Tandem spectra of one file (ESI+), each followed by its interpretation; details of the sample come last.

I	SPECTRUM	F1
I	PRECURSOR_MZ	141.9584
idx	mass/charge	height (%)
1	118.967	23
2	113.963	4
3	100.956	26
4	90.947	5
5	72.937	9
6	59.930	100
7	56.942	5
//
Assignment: Reads as inorganic or metal-containing ion. Retention time: 16.6 min.

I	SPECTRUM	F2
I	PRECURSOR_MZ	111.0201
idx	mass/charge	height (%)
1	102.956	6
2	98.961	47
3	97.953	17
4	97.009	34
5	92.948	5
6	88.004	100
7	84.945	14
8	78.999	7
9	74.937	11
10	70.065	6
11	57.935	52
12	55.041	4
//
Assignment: Reads as inorganic or metal-containing ion. Retention time: 17.1 min.

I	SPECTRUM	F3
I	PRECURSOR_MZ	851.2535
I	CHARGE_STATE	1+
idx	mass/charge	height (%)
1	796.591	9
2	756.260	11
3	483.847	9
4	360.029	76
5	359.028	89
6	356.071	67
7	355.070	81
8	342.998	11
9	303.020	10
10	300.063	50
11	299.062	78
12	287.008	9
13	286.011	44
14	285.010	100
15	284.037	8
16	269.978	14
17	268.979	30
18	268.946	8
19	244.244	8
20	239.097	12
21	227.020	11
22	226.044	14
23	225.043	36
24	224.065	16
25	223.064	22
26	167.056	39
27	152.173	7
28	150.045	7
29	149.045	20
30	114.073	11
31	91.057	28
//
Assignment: Reads as siloxane background ion. Retention time: 17.1 min.

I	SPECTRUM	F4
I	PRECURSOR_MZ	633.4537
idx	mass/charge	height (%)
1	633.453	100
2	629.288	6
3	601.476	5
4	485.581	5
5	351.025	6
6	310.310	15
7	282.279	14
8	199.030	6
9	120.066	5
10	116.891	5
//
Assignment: Ion formula probably C32H66NaO10+. This ion alone may not settle the call. Retention time: 17.3 min.

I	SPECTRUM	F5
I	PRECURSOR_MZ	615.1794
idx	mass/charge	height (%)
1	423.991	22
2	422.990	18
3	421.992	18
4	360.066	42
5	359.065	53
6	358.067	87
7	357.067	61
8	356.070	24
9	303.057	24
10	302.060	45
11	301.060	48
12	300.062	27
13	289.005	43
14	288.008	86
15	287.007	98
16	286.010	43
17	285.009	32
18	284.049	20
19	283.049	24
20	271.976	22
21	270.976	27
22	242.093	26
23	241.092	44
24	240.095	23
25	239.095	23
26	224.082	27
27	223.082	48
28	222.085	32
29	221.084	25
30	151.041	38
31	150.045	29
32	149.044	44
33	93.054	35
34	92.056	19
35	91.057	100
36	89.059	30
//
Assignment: No confident match or formula. Retention time: 17.4 min.

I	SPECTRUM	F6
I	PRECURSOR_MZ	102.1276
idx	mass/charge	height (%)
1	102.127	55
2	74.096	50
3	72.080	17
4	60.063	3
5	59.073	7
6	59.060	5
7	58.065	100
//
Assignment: [M+H]+ of C6H15N, probably Triethylamine, CCN(CC)CC. Retention time: 17.4 min.
Peak assignments: m/z 58.065 C3H8N+ loss of C3H8; m/z 72.080 C4H10N+ loss of C2H6; m/z 74.096 C4H12N+ loss of C2H4; m/z 102.127 precursor
Candidates for C6H15N [M+H]+, with the chance of each: Triethylamine, CCN(CC)CC, p=0.81; not listed, p=0.19

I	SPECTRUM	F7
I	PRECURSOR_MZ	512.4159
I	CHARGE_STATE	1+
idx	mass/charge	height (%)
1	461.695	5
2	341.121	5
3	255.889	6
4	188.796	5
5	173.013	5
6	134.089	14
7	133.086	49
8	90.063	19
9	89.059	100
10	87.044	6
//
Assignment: Not annotated. Retention time: 17.8 min.

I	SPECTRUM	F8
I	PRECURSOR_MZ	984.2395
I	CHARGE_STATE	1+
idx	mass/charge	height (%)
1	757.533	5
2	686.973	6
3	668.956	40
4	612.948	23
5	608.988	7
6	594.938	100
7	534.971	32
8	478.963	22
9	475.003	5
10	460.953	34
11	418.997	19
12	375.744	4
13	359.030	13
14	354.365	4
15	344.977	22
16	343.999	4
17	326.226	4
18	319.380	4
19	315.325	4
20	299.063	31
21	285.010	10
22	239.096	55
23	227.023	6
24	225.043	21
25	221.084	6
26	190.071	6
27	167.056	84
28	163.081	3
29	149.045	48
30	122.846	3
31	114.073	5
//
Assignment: Reads as siloxane background ion. Retention time: 18.0 min.

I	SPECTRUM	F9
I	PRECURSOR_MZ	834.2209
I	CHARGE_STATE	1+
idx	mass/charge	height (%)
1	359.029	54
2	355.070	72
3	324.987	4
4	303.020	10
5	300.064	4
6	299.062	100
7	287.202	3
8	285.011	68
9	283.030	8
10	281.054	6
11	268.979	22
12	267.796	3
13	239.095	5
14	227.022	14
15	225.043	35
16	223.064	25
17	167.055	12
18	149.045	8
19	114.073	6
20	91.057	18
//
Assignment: Reads as siloxane background ion. Retention time: 18.4 min.

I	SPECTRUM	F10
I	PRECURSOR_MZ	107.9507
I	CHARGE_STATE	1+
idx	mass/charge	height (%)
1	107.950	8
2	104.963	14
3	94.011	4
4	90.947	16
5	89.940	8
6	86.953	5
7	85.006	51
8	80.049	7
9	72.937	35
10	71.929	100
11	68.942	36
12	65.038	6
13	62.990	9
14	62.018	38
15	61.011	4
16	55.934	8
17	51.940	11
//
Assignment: Reads as inorganic or metal-containing ion. Retention time: 18.7 min.

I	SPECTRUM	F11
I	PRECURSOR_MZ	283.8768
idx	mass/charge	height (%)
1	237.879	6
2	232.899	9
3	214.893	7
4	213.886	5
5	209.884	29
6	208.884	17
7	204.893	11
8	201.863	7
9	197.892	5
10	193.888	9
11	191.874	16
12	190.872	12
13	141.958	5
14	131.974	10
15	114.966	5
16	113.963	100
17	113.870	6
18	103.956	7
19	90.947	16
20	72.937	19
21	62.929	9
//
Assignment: Reads as inorganic or metal-containing ion. Retention time: 18.8 min.

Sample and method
Preparation in this study: Plant extracts analysed by untargeted LC-MS/MS on an Orbitrap ID-X; injection volume 1 uL for samples, 10 uL for blanks.
Run type: standard
Method: Orbitrap ID-X, LC-MS/MS
Project: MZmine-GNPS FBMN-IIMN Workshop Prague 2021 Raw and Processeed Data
